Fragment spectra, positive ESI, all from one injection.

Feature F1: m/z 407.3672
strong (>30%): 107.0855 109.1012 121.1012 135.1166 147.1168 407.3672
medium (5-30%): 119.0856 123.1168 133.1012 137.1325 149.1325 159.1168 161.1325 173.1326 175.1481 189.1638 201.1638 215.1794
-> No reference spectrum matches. Tentative formulas, best first: C30H47+, score 0.85. Under C30H47+: main product ions: 215.1794 C16H23+, 201.1638 C15H21+, 189.1638 C14H21+, 175.1481 C13H19+, 173.1326 C13H17+, 161.1325 C12H17+, 159.1168 C12H15+, 149.1325 C11H17+, 147.1168 C11H15+, 137.1325 C10H17+, 135.1166 C10H15+, 133.1012 C10H13+, 123.1168 C9H15+, 121.1012 C9H13+, 119.0856 C9H11+, 109.1012 C8H13+, 107.0855 C8H11+. Retention time: 8.6 min.

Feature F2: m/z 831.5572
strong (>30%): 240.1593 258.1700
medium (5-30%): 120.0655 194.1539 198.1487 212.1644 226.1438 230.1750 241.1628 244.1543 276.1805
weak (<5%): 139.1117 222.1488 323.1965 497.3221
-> Ion formula probably C43H79N2O13+. This ion alone may not settle the call. Retention time: 8.2 min.
Assigned peaks: 120.0655 C4H10NO3+; 139.1117 C9H15O+; 194.1539 C12H20NO+; 198.1487 C11H20NO2+; 212.1644 C12H22NO2+; 226.1438 C12H20NO3+; 230.1750 C12H24NO3+; 240.1593 C13H22NO3+; 244.1543 C12H22NO4+; 258.1700 C13H24NO4+; 276.1805 C13H26NO5+

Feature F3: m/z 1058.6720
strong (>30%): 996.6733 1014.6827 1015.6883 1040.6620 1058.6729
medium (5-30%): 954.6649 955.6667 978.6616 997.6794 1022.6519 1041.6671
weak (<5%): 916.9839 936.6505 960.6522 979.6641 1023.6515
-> Likely Niphithricin A, Copiamycin, CNC(=N)NCCCC=CCCCC(C)CC(C)C1OC(=O)C=CC(C)C(O)CC(O)C(C)C(O)CCC(C)C(O)CC2(O)OC(CC(OC(=O)CC(=O)O)CC(O)CC(O)C(C)C(O)C=CC1C)CC(O)C2O or a close isomer (C54H95N3O17, [M+H]+). Class: Macrolides and analogues. Retention time: 8.3 min.
Structure candidates for C54H95N3O17 [M+H]+, most likely first: Niphithricin A, Copiamycin, CNC(=N)NCCCC=CCCCC(C)CC(C)C1OC(=O)C=CC(C)C(O)CC(O)C(C)C(O)CCC(C)C(O)CC2(O)OC(CC(OC(=O)CC(=O)O)CC(O)CC(O)C(C)C(O)C=CC1C)CC(O)C2O, p=0.36; not listed, p=0.64
Assigned peaks: 936.6505 C51H90N3O12+; 954.6649 C51H92N3O13+; 978.6616 C53H92N3O13+ (CH4O4 lost); 996.6733 C53H94N3O14+ (CH2O3 lost); 1014.6827 C53H96N3O15+ (CO2 lost); 1022.6519 C54H92N3O15+ (2 H2O lost); 1040.6620 C54H94N3O16+ (H2O lost); 1058.6729 precursor

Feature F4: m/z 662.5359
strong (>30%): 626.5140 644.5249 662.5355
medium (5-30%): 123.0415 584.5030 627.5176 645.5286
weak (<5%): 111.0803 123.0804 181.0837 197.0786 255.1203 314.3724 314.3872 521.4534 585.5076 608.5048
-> Ion formula probably C40H72NO6+. Retention time: 8.3 min.
Assigned peaks: 123.0804 C8H11O+; 584.5030 C38H66NO3+ (C2H6O3 lost); 608.5048 C40H66NO3+ (3 H2O lost); 626.5140 C40H68NO4+ (2 H2O lost); 644.5249 C40H70NO5+ (H2O lost); 662.5355 precursor

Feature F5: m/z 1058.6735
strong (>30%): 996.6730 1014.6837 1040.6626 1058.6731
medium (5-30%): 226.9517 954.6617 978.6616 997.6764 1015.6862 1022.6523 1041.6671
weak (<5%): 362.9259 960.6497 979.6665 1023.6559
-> Likely Niphithricin A, Copiamycin, CNC(=N)NCCCC=CCCCC(C)CC(C)C1OC(=O)C=CC(C)C(O)CC(O)C(C)C(O)CCC(C)C(O)CC2(O)OC(CC(OC(=O)CC(=O)O)CC(O)CC(O)C(C)C(O)C=CC1C)CC(O)C2O or a close isomer (C54H95N3O17, [M+H]+). Class: Macrolides and analogues. Retention time: 10.8 min.
Structure candidates for C54H95N3O17 [M+H]+, most likely first: Niphithricin A, Copiamycin, CNC(=N)NCCCC=CCCCC(C)CC(C)C1OC(=O)C=CC(C)C(O)CC(O)C(C)C(O)CCC(C)C(O)CC2(O)OC(CC(OC(=O)CC(=O)O)CC(O)CC(O)C(C)C(O)C=CC1C)CC(O)C2O, p=0.36; not listed, p=0.64
Assigned peaks: 954.6617 C51H92N3O13+; 978.6616 C53H92N3O13+ (CH4O4 lost); 996.6730 C53H94N3O14+ (CH2O3 lost); 1014.6837 C53H96N3O15+ (CO2 lost); 1022.6523 C54H92N3O15+ (2 H2O lost); 1040.6626 C54H94N3O16+ (H2O lost); 1058.6731 precursor

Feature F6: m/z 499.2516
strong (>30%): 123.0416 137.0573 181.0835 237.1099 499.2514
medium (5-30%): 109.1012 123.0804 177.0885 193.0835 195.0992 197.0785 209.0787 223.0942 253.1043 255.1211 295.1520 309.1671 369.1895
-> Ion formula probably C23H40NaO10+. A better scan would help confirm this. Retention time: 8.4 min.
Assigned peaks: 109.1012 C8H13+; 123.0416 C5H8NaO2+; 123.0804 C8H11O+; 137.0573 C6H10NaO2+; 177.0885 C9H14NaO2+; 181.0835 C8H14NaO3+; 193.0835 C9H14NaO3+; 195.0992 C9H16NaO3+; 197.0785 C8H14NaO4+; 209.0787 C9H14NaO4+; 223.0942 C10H16NaO4+; 237.1099 C11H18NaO4+; 253.1043 C11H18NaO5+; 255.1211 C11H20NaO5+; 295.1520 C14H24NaO5+; 309.1671 C15H26NaO5+; 499.2514 precursor

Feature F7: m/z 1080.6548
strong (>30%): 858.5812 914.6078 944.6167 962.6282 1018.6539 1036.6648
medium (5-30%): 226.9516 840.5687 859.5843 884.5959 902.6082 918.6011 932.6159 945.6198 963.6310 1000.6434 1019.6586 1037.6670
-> Likely Niphithricin A, Copiamycin, CNC(=N)NCCCC=CCCCC(C)CC(C)C1OC(=O)C=CC(C)C(O)CC(O)C(C)C(O)CCC(C)C(O)CC2(O)OC(CC(OC(=O)CC(=O)O)CC(O)CC(O)C(C)C(O)C=CC1C)CC(O)C2O or a close isomer (C54H95N3O17, [M+Na]+). Retention time: 10.8 min.
Structure candidates for C54H95N3O17 [M+Na]+, most likely first: Niphithricin A, Copiamycin, CNC(=N)NCCCC=CCCCC(C)CC(C)C1OC(=O)C=CC(C)C(O)CC(O)C(C)C(O)CCC(C)C(O)CC2(O)OC(CC(OC(=O)CC(=O)O)CC(O)CC(O)C(C)C(O)C=CC1C)CC(O)C2O, p=0.12; not listed, p=0.88
Assigned peaks: 918.6011 C48H85N3NaO12+; 1000.6434 C53H91N3NaO13+ (CH4O4 lost); 1018.6539 C53H93N3NaO14+ (CH2O3 lost); 1036.6648 C53H95N3NaO15+ (CO2 lost)

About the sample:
Sample origin: Streptomyces sp.
MS platform: Q Exactive
Time: 14 days
Method: C18 reversed phase, positive mode DDA, Q Exactive
Material: culture extract
Medium: ISP-2 agar
Extract: methanol
Data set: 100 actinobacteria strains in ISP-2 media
